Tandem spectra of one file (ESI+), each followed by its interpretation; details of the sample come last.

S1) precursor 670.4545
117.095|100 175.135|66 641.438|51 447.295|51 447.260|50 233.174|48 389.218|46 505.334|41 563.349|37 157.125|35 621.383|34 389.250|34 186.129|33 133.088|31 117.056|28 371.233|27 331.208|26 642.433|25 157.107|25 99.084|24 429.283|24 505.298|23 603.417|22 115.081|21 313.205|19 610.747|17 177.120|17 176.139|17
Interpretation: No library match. No formula scored well. Observed at 8.5 min.

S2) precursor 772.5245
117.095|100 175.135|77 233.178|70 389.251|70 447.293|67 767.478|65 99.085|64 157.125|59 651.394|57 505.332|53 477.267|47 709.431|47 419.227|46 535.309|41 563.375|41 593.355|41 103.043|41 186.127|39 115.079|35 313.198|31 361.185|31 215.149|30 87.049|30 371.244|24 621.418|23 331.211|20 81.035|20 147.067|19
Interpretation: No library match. No formula scored well. Observed at 8.8 min.

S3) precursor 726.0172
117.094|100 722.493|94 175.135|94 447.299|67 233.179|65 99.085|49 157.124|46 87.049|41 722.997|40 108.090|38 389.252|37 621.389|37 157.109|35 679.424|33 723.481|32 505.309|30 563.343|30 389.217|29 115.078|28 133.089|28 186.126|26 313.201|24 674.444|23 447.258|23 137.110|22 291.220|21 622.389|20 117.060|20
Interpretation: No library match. No formula scored well. Observed at 8.9 min.

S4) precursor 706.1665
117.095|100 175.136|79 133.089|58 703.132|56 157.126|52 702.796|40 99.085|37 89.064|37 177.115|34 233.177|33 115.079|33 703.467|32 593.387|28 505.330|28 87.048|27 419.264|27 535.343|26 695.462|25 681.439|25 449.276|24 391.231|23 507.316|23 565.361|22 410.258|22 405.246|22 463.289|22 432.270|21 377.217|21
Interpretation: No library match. Tentative formulas, best first: C33H38BrFNO10+ (59% of fragment height). Observed at 9.7 min.

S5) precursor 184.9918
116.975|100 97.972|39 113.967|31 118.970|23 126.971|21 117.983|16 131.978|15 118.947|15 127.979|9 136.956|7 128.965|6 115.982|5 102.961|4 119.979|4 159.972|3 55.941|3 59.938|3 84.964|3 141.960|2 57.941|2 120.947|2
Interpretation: Reads as inorganic or metal-containing ion. (p = 0.80). Observed at 12.4 min.

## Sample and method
Source: Mus musculus
Mass spectrometer: impact
Time: day 10 post-infection
Material: feces
Latitude and longitude as deposited: 32.84 N, 117.26 W
Infection phase: post
Health: Chagas disease (infected)
Extract: 50% methanol
Treatment: Trypanosoma cruzi infection (CL+Luc)
Method: LC-MS C18 positive ESI, maXis Impact
Tags: Chagas, fecal, Trypanosoma cruzi
